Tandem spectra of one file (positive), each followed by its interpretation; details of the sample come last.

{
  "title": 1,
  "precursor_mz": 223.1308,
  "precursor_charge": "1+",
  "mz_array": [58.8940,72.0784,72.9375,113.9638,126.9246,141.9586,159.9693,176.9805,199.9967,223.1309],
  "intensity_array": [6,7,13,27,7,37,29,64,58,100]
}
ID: Likely inorganic or metal-containing ion. A better scan would help confirm this. Elutes at 3.0 min.

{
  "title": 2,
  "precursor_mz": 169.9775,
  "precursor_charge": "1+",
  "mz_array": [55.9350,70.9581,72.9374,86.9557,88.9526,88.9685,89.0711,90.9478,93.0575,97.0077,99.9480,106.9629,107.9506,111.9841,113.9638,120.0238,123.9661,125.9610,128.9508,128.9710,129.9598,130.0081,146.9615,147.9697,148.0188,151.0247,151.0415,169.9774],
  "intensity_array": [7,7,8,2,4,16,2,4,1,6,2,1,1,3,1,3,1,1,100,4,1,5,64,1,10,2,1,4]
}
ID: Likely inorganic or metal-containing ion. Elutes at 2.9 min.

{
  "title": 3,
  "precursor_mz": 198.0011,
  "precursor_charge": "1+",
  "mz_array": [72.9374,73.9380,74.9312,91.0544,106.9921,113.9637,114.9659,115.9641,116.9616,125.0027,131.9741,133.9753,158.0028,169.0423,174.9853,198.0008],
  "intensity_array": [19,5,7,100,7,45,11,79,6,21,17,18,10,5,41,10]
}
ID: Likely inorganic or metal-containing ion. Elutes at 3.1 min.

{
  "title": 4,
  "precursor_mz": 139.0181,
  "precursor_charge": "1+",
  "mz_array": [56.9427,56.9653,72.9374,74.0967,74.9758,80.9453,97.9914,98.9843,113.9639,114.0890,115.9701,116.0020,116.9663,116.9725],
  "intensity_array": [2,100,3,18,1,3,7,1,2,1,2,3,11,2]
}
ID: Likely inorganic or metal-containing ion. Elutes at 3.1 min.

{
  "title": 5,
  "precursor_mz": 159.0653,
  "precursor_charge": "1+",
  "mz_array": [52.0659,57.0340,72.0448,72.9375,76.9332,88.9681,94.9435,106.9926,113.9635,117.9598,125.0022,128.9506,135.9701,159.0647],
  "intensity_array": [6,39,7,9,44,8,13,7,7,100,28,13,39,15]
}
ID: Ion formula probably C7H11O4+. A better scan would help confirm this. Some main peaks are unassigned, so the spectrum may be mixed. Elutes at 3.1 min.

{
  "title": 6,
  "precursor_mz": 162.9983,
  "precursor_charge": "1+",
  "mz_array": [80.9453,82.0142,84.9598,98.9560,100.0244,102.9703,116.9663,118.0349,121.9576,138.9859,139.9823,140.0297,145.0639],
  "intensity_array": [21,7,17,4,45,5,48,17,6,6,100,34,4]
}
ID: Likely inorganic or metal-containing ion. Elutes at 3.1 min.

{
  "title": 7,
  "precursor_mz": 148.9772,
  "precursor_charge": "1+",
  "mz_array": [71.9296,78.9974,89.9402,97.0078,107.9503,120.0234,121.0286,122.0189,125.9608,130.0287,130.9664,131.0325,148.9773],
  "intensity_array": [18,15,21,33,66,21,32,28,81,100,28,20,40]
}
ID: Likely inorganic or metal-containing ion. Elutes at 3.2 min.

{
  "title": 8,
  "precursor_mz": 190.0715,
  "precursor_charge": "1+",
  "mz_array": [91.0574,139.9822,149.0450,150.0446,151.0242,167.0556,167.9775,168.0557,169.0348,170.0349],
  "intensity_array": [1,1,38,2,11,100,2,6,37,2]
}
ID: Likely siloxane background ion. Elutes at 2.9 min.

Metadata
Mass spectrometer: Q Exactive
Run details: method: C18 reversed-phase UHPLC, Q Exactive, LC-MS/MS; run type: standard; material: Sigma chemical standard mixture
Dataset: ONR - Primary - Standards
